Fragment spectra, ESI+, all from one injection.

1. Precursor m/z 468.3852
peak 85.1006 I=169 <C6H13+>
peak 89.0590 I=999
peak 117.0901 I=37
peak 133.0848 I=523
peak 177.1107 I=145
peak 195.1212 I=32
peak 239.1473 I=31
peak 257.2457 I=76 <C16H33O2+>
peak 283.1720 I=158 <C12H27O7+>
peak 451.3597 I=194 <C24H51O7+ (NH3 lost)>
-> C24H54NO7+; most likely C24H50O7 as [M+NH4]+. No structure assigned. Likely class: Organooxygen compounds. Estimated probability 0.82. tR 5.8 min.
Candidates for C24H50O7 [M+NH4]+, with the chance of each: Hexaethylene glycol monododecyl ether, CCCCCCCCCCCCOCCOCCOCCOCCOCCOCCO 0.38 | CCCCCCCCCCC(C)OCCOCCOCCOCCOCCOCCO (in silico) 0.05 | none of these 0.57

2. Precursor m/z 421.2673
peak 95.0848 I=31
peak 98.9834 I=370 <H4O4P+>
peak 155.0092 I=833 <C3H8O5P+>
peak 183.0403 I=999 <C5H12O5P+>
-> Best ion formula, uncertain: C21H42O6P+. Estimated probability 0.58. tR 5.8 min.

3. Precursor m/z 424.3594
peak 85.1006 I=193 <C6H13+>
peak 89.0590 I=999
peak 97.1006 I=45 <C7H13+>
peak 133.0848 I=636
peak 151.0951 I=53 <C6H15O4+>
peak 177.1106 I=117
peak 239.1469 I=259 <C10H23O6+>
peak 257.2450 I=61
peak 355.2129 I=85
peak 407.3332 I=306 <C22H47O6+ (NH3 lost)>
-> Likely Laureth-5, CCCCCCCCCCCCOCCOCCOCCOCCOCCO or a close isomer (C22H46O6, [M+NH4]+). Estimated probability 0.82. tR 5.8 min.
Candidates for C22H46O6 [M+NH4]+, with the chance of each: Laureth-5, CCCCCCCCCCCCOCCOCCOCCOCCOCCO 0.82 | none of these 0.18

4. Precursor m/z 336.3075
peak 81.0693 I=57 <C6H9+>
peak 85.1006 I=172 <C6H13+>
peak 89.0590 I=999
peak 95.0847 I=62 <C7H11+>
peak 97.1005 I=58 <C7H13+>
peak 107.0693 I=65 <C4H11O3+>
peak 109.1003 I=45 <C8H13+>
peak 133.0848 I=299
peak 151.0953 I=678 <C6H15O4+>
peak 319.2802 I=242
-> Likely Triethylene Glycol Monododecyl Ether, CCCCCCCCCCCCOCCOCCOCCO or a close isomer (C18H38O4, [M+NH4]+). Likely class: Organooxygen compounds. Estimated probability 0.72. tR 5.8 min.
Candidates for C18H38O4 [M+NH4]+, with the chance of each: Triethylene Glycol Monododecyl Ether, CCCCCCCCCCCCOCCOCCOCCO 0.72 | 2-[2-[2-(10-methylundecoxy)ethoxy]ethoxy]ethanol, CC(C)CCCCCCCCCOCCOCCOCCO 0.06 | 2-[2-[2-(3-methylundecoxy)ethoxy]ethoxy]ethanol, CCCCCCCCC(C)CCOCCOCCOCCO 0.05 | 2-[2-[2-(9-methylundecoxy)ethoxy]ethoxy]ethanol, CCC(C)CCCCCCCCOCCOCCOCCO 0.04 | 2-[2-[2-(5-methylundecoxy)ethoxy]ethoxy]ethanol, CCCCCCC(C)CCCCOCCOCCOCCO 0.03 | none of these 0.10

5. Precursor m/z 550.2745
peak 137.0585 I=999 <C8H9O2+>
peak 163.0738 I=104 <C10H11O2+>
peak 165.0898 I=81 <C10H13O2+>
peak 284.1014 I=221 <C17H16O4+•>
peak 293.1135 I=87
peak 296.1007 I=98
peak 322.1173 I=110 <C20H18O4+•>
peak 337.1404 I=393 <C21H21O4+>
peak 414.1440 I=78
peak 446.1689 I=207 <C27H26O6+•>
-> Best ion formula, uncertain: C32H40NO7+. Estimated probability 0.77. tR 5.8 min.

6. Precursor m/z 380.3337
peak 80.9474 I=51
peak 85.1006 I=174 <C6H13+>
peak 89.0590 I=999
peak 107.0692 I=100 <C4H11O3+>
peak 133.0849 I=474
peak 151.0958 I=56 <C6H15O4+>
peak 177.1104 I=106
peak 195.1209 I=337 <C8H19O5+>
peak 344.2235 I=100
peak 363.3072 I=466 <C20H43O5+ (NH3 lost)>
-> Likely 3,6,9,12-Tetraoxatetracosan-1-ol, CCCCCCCCCCCCOCCOCCOCCOCCO or a close isomer (C20H42O5, [M+NH4]+). Estimated probability 0.82. tR 5.8 min.
Candidates for C20H42O5 [M+NH4]+, with the chance of each: 3,6,9,12-Tetraoxatetracosan-1-ol, CCCCCCCCCCCCOCCOCCOCCOCCO 0.82 | 2-[2-[2-[2-(3-methylundecoxy)ethoxy]ethoxy]ethoxy]ethanol, CCCCCCCCC(C)CCOCCOCCOCCOCCO 0.06 | none of these 0.12

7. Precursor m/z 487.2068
peak 137.0586 I=999 <C8H9O2+>
peak 148.9964 I=221
peak 163.0743 I=74 <C10H11O2+>
peak 322.1181 I=151 <C20H18O4+•>
peak 337.1411 I=173 <C21H21O4+>
peak 375.1696 I=133
peak 414.1425 I=205 <C26H22O5+•>
peak 446.1678 I=469 <C27H26O6+•>
peak 455.1815 I=78 <C29H27O5+ (CH4O lost)>
peak 487.2056 I=177 <precursor>
-> Best ion formula, uncertain: C30H31O6+. Estimated probability 0.78. tR 5.8 min.

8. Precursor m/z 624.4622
peak 81.0694 I=162 <C6H9+>
peak 89.0590 I=273 <C4H9O2+>
peak 95.0847 I=172 <C7H11+>
peak 109.1003 I=114 <C8H13+>
peak 133.0848 I=189 <C6H13O3+>
peak 183.1364 I=241 <C11H19O2+>
peak 199.1312 I=238 <C11H19O3+>
peak 245.2243 I=96 <C18H29+>
peak 307.2601 I=999 <C20H35O2+>
peak 325.2709 I=767 <C20H37O3+>
-> C32H66NO10+; most likely C32H62O10 as [M+NH4]+. No structure assigned. Estimated probability 0.90. tR 5.9 min.
Candidates for C32H62O10 [M+NH4]+, with the chance of each: CCCCCCC(O)CC=CCCCCCCCC(=O)OCCOCCOCCOCCOCCOCCOCCO (in silico) 0.10 | none of these 0.90

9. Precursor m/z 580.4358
peak 81.0693 I=182 <C6H9+>
peak 89.0590 I=234 <C4H9O2+>
peak 95.0847 I=188 <C7H11+>
peak 109.1004 I=150 <C8H13+>
peak 133.0848 I=137 <C6H13O3+>
peak 183.1364 I=277 <C11H19O2+>
peak 199.1311 I=263 <C11H19O3+>
peak 245.2243 I=94 <C18H29+>
peak 307.2601 I=961 <C20H35O2+>
peak 325.2708 I=999
-> C30H62NO9+; most likely C30H58O9 as [M+NH4]+. No structure assigned. Estimated probability 0.96. tR 5.9 min.
Candidates for C30H58O9 [M+NH4]+, with the chance of each: CCCCCCC(O)CC=CCCCCCCCC(=O)OCCOCCOCCOCCOCCOCCO (in silico) 0.09 | CCCCCCCCC1OC1CCCCCCCC(=O)OCCOCCOCCOCCOCCOCCO (in silico) 0.03 | none of these 0.88

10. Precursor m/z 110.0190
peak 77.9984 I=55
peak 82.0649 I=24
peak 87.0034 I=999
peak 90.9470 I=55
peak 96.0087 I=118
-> Reads as magnesium adduct ion (MgC2H4N3O+). Estimated probability 0.92. tR 5.9 min.

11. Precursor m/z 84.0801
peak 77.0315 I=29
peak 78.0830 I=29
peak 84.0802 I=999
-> Best ion formula, uncertain: C5H10N+. May be an in-source fragment. tR 5.9 min.

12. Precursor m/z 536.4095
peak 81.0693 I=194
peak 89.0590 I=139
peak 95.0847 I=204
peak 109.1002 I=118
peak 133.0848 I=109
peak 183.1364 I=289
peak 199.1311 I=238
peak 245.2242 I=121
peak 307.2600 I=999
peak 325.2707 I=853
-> Best ion formula, uncertain: C28H58NO8+. Much of the strong signal is not assigned to this ion. tR 5.9 min.

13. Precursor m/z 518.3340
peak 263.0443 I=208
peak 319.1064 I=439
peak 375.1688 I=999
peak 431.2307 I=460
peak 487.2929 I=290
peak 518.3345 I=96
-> Neutral losses: CH5N to 487.2929. Ranked ion formulas (unconfirmed): C30H49NO4P+ (score 0.33, explains 100%). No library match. tR 5.9 min.

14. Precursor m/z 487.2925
peak 263.0442 I=409 <C13H12O4P+>
peak 319.1063 I=523 <C17H20O4P+>
peak 375.1686 I=999 <C21H28O4P+>
peak 431.2306 I=192 <C25H36O4P+ (C4H8 lost)>
peak 487.2901 I=22 <precursor>
-> Tentatively CC(C)(C)c1cc2c(c(C(C)(C)C)c1)OP(=O)(O)Oc1c(cc(C(C)(C)C)cc1C(C)(C)C)C2 (C29H43O4P, [M+H]+). Estimated probability 0.54. tR 5.9 min.
Candidates for C29H43O4P [M+H]+, with the chance of each: CC(C)(C)c1cc2c(c(C(C)(C)C)c1)OP(=O)(O)Oc1c(cc(C(C)(C)C)cc1C(C)(C)C)C2 0.54 | CC(C)(C)c1ccc2c(C(C)(C)C)c1Cc1c(C(C)(C)C)ccc(c1C(C)(C)C)OP(=O)(O)O2 0.04 | COP1(=O)Oc2c(cc(C(C)(C)C)cc2C(C)(C)C)-c2cc(C(C)(C)C)cc(C(C)(C)C)c2O1 0.04 | CC(C)(C)c1cc2c(c(C(C)(C)C)c1)Cc1c(cc(C(C)(C)C)cc1C(C)(C)C)OP(=O)(O)O2 0.04 | none of these 0.34

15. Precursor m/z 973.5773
peak 263.0443 I=214 <C13H12O4P+>
peak 319.1065 I=432 <C17H20O4P+>
peak 375.1689 I=999 <C21H28O4P+>
peak 431.2308 I=403 <C25H36O4P+>
peak 487.2924 I=178
-> Best ion formula, uncertain: C58H87O8P2+. Estimated probability 0.83. tR 5.9 min.
Candidates for C29H43O4P [2M+H]+, with the chance of each: CC(C)(C)c1cc2c(c(C(C)(C)C)c1)OP(=O)(O)Oc1c(cc(C(C)(C)C)cc1C(C)(C)C)C2 0.30 | none of these 0.70

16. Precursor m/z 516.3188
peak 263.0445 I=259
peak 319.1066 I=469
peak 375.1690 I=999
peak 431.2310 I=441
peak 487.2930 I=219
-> Best ion formula, uncertain: C32H42N3O3+. A better scan would help confirm this. tR 5.9 min.

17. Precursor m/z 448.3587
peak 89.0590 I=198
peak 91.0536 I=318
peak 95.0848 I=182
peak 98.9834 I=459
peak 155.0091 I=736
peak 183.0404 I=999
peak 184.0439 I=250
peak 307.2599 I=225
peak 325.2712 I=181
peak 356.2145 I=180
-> Fragments with one fitting formula: 95.0848 C7H11+, 91.0536 C7H7+, 89.0590 C4H9O2+. No confident formula. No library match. tR 6.0 min.

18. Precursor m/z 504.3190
peak 263.0441 I=234 <C13H12O4P+>
peak 319.1062 I=446 <C17H20O4P+>
peak 375.1685 I=999 <C21H28O4P+>
peak 431.2305 I=463 <C25H36O4P+ (C4H11N lost)>
peak 487.2927 I=274 <C29H44O4P+ (NH3 lost)>
-> Tentatively CC(C)(C)c1cc2c(c(C(C)(C)C)c1)OP(=O)(O)Oc1c(cc(C(C)(C)C)cc1C(C)(C)C)C2 (C29H43O4P, [M+NH4]+). Estimated probability 0.63. tR 6.0 min.
Candidates for C29H43O4P [M+NH4]+, with the chance of each: CC(C)(C)c1cc2c(c(C(C)(C)C)c1)OP(=O)(O)Oc1c(cc(C(C)(C)C)cc1C(C)(C)C)C2 0.63 | none of these 0.37

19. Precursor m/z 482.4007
peak 87.0435 I=21
peak 89.0590 I=999
peak 107.0696 I=25
peak 133.0847 I=657
peak 177.1106 I=185
peak 195.1208 I=48 <C8H19O5+>
peak 239.1467 I=47 <C10H23O6+>
peak 283.1724 I=590 <C12H27O7+>
-> C25H56NO7+; most likely C25H52O7 as [M+NH4]+. No structure assigned. Estimated probability 0.89. tR 6.0 min.
Candidates for C25H52O7 [M+NH4]+, with the chance of each: CCCCCCCCCCCCCOCCOCCOCCOCCOCCOCCO 0.27 | CCCCCCCCCCCC(C)OCCOCCOCCOCCOCCOCCO (in silico) 0.08 | none of these 0.65

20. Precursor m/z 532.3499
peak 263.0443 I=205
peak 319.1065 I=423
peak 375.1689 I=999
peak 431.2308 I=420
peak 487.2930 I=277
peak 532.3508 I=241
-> Neutral losses: C2H7N to 487.2930. Ranked ion formulas (unconfirmed): C31H51NO4P+ (score 0.47, explains 97%). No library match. tR 6.0 min.

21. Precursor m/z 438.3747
peak 89.0590 I=999
peak 107.0695 I=28
peak 133.0848 I=786
peak 151.0955 I=66 <C6H15O4+>
peak 177.1107 I=126
peak 195.1212 I=65 <C8H19O5+>
peak 239.1470 I=893 <C10H23O6+>
-> C23H52NO6+; most likely C23H48O6 as [M+NH4]+. No structure assigned. Estimated probability 0.89. tR 6.0 min.
Candidates for C23H48O6 [M+NH4]+, with the chance of each: 2-[2-[2-[2-(2-tridecoxyethoxy)ethoxy]ethoxy]ethoxy]ethanol, CCCCCCCCCCCCCOCCOCCOCCOCCOCCO 0.20 | CCCCCCCCCCCC(C)OCCOCCOCCOCCOCCO (in silico) 0.11 | none of these 0.69

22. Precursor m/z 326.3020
peak 81.0694 I=99 <C6H9+>
peak 83.0850 I=103 <C6H11+>
peak 95.0847 I=100 <C7H11+>
peak 97.1004 I=89 <C7H13+>
peak 109.1003 I=75 <C8H13+>
peak 121.1002 I=92 <C9H13+>
peak 135.1156 I=77 <C10H15+>
peak 308.2920 I=156 <C20H38NO+ (H2O lost)>
peak 309.2758 I=345 <C20H37O2+ (NH3 lost)>
peak 326.3024 I=999 <precursor>
-> Tentatively the lipid NAE 18:1 (C20H39NO2, [M+H]+). Estimated probability 0.53. tR 6.1 min.

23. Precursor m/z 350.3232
peak 85.1005 I=27
peak 89.0590 I=754
peak 107.0696 I=55 <C4H11O3+>
peak 133.0847 I=134
peak 151.0953 I=999 <C6H15O4+>
-> [M+NH4]+ of C19H40O4; a weak lead is 2-[2-(2-tridecoxyethoxy)ethoxy]ethanol, CCCCCCCCCCCCCOCCOCCOCCO or something close to it. Estimated probability 0.50. tR 6.1 min.
Candidates for C19H40O4 [M+NH4]+, with the chance of each: 2-[2-(2-tridecoxyethoxy)ethoxy]ethanol, CCCCCCCCCCCCCOCCOCCOCCO 0.50 | 2-[2-(2-tridecan-2-yloxyethoxy)ethoxy]ethanol, CCCCCCCCCCCC(C)OCCOCCOCCO 0.09 | none of these 0.41

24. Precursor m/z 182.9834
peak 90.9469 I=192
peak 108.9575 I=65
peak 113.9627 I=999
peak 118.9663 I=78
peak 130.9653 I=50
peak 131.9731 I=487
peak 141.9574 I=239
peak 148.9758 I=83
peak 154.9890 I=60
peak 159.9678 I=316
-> Reads as inorganic or metal-containing ion. Estimated probability 0.80. tR 6.1 min.

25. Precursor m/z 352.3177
peak 81.0694 I=627 <C6H9+>
peak 83.0849 I=192 <C6H11+>
peak 95.0847 I=725 <C7H11+>
peak 97.1004 I=149 <C7H13+>
peak 109.1003 I=476 <C8H13+>
peak 121.1001 I=136 <C9H13+>
peak 123.1157 I=276 <C9H15+>
peak 317.2811 I=165 <C22H37O+ (H2O + NH3 lost)>
peak 335.2913 I=999 <C22H39O2+ (NH3 lost)>
peak 352.3185 I=220 <precursor>
-> Tentatively the lipid FA 22:3 (C22H38O2, [M+NH4]+). Estimated probability 0.55. tR 6.1 min.

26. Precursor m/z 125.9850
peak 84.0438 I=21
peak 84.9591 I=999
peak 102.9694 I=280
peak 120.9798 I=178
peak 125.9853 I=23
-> Reads as calcium adduct ion (CaC3H4NO2+). Estimated probability 0.65. tR 6.1 min.

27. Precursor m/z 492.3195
peak 251.0446 I=487 <C12H12O4P+>
peak 281.2450 I=761
peak 307.1064 I=623 <C16H20O4P+>
peak 363.1692 I=999 <C20H28O4P+>
peak 419.2312 I=381 <C24H36O4P+ (C4H11N lost)>
peak 475.2935 I=110 <C28H44O4P+ (NH3 lost)>
-> C28H47NO4P+; most likely C28H43O4P as [M+NH4]+. No structure assigned. Estimated probability 0.84. tR 6.2 min.
Candidates for C28H43O4P [M+NH4]+, with the chance of each: bis(2,4-ditert-butylphenyl) hydrogen phosphate, CC(C)(C)c1ccc(OP(=O)(O)Oc2ccc(C(C)(C)C)cc2C(C)(C)C)c(C(C)(C)C)c1 0.45 | bis(2,6-ditert-butylphenyl) hydrogen phosphate, CC(C)(C)c1cccc(C(C)(C)C)c1OP(=O)(O)Oc1c(C(C)(C)C)cccc1C(C)(C)C 0.06 | bis(3,5-ditert-butylphenyl) hydrogen phosphate, CC(C)(C)c1cc(OP(=O)(O)Oc2cc(C(C)(C)C)cc(C(C)(C)C)c2)cc(C(C)(C)C)c1 0.03 | none of these 0.46

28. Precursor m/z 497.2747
peak 109.1001 I=5
peak 182.8556 I=6
peak 184.0711 I=17
peak 385.1500 I=28 <C20H27NaO4P+>
peak 388.0270 I=5
peak 441.2134 I=218 <C24H35NaO4P+ (C4H8 lost)>
peak 468.2694 I=5
peak 484.0342 I=5
peak 497.2745 I=999 <precursor>
-> Tentatively bis(2,4-ditert-butylphenyl) hydrogen phosphate, CC(C)(C)c1ccc(OP(=O)(O)Oc2ccc(C(C)(C)C)cc2C(C)(C)C)c(C(C)(C)C)c1 (C28H43O4P, [M+Na]+). Another ion of the same compound would help confirm this. Estimated probability 0.54. tR 6.2 min.

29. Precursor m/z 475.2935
peak 251.0446 I=784 <C12H12O4P+>
peak 307.1063 I=638 <C16H20O4P+>
peak 363.1691 I=999 <C20H28O4P+>
peak 419.2317 I=165 <C24H36O4P+ (C4H8 lost)>
-> Tentatively bis(2,4-ditert-butylphenyl) hydrogen phosphate, CC(C)(C)c1ccc(OP(=O)(O)Oc2ccc(C(C)(C)C)cc2C(C)(C)C)c(C(C)(C)C)c1 (C28H43O4P, [M+H]+). Estimated probability 0.51. tR 6.3 min.
Candidates for C28H43O4P [M+H]+, with the chance of each: bis(2,4-ditert-butylphenyl) hydrogen phosphate, CC(C)(C)c1ccc(OP(=O)(O)Oc2ccc(C(C)(C)C)cc2C(C)(C)C)c(C(C)(C)C)c1 0.51 | none of these 0.49

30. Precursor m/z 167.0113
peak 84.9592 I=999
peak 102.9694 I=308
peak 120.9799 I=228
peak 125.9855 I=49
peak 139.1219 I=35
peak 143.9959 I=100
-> Reads as inorganic or metal-containing ion. Estimated probability 0.80. tR 6.3 min.

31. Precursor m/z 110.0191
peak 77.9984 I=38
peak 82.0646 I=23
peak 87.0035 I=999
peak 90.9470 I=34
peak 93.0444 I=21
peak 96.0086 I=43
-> Reads as magnesium adduct ion (MgC2H4N3O+). A better scan would help confirm this. Estimated probability 0.90. tR 6.3 min.

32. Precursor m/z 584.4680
peak 87.0431 I=33
peak 89.0591 I=999 <C4H9O2+>
peak 131.0697 I=20
peak 133.0849 I=768 <C6H13O3+>
peak 162.9113 I=21
peak 177.1108 I=215 <C8H17O4+>
peak 219.0999 I=198 <C13H15O3+>
peak 221.1368 I=36
peak 371.2248 I=337 <C16H35O9+>
peak 390.8653 I=22
-> [M+NH4]+ of C30H62O9; a weak lead is CCCCCCCCCCCCCCOCCOCCOCCOCCOCCOCCOCCOCCO or something close to it. Likely class: Organooxygen compounds. Estimated probability 0.60. tR 6.3 min.
Candidates for C30H62O9 [M+NH4]+, with the chance of each: CCCCCCCCCCCCCCOCCOCCOCCOCCOCCOCCOCCOCCO 0.60 | none of these 0.40

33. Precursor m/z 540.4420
peak 87.0437 I=42 <C4H7O2+>
peak 89.0591 I=999
peak 133.0848 I=783
peak 177.1108 I=215
peak 221.1370 I=47
peak 239.1473 I=38
peak 256.2610 I=89 <C16H34NO+>
peak 283.1721 I=43 <C12H27O7+>
peak 311.2917 I=81
peak 327.1988 I=496 <C14H31O8+>
-> [M+NH4]+ of C28H58O8; a weak lead is CCCCCCCCCCCCCCOCCOCCOCCOCCOCCOCCOCCO or something close to it. Estimated probability 0.60. tR 6.3 min.
Candidates for C28H58O8 [M+NH4]+, with the chance of each: CCCCCCCCCCCCCCOCCOCCOCCOCCOCCOCCOCCO 0.60 | none of these 0.40

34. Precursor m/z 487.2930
peak 263.0444 I=395 <C13H12O4P+>
peak 319.1066 I=514 <C17H20O4P+>
peak 375.1691 I=999 <C21H28O4P+>
peak 431.2309 I=194 <C25H36O4P+ (C4H8 lost)>
-> Tentatively CC(C)(C)c1cc2c(c(C(C)(C)C)c1)OP(=O)(O)Oc1c(cc(C(C)(C)C)cc1C(C)(C)C)C2 (C29H43O4P, [M+H]+). Estimated probability 0.54. tR 6.3 min.
Candidates for C29H43O4P [M+H]+, with the chance of each: CC(C)(C)c1cc2c(c(C(C)(C)C)c1)OP(=O)(O)Oc1c(cc(C(C)(C)C)cc1C(C)(C)C)C2 0.54 | CC(C)(C)c1ccc2c(C(C)(C)C)c1Cc1c(C(C)(C)C)ccc(c1C(C)(C)C)OP(=O)(O)O2 0.04 | COP1(=O)Oc2c(cc(C(C)(C)C)cc2C(C)(C)C)-c2cc(C(C)(C)C)cc(C(C)(C)C)c2O1 0.04 | CC(C)(C)c1cc2c(c(C(C)(C)C)c1)Cc1c(cc(C(C)(C)C)cc1C(C)(C)C)OP(=O)(O)O2 0.04 | none of these 0.34

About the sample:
Source: Homo sapiens
Instrument: Q Exactive
Sample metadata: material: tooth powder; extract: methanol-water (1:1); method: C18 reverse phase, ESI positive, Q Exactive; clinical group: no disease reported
Study: phase2 1000 teeth
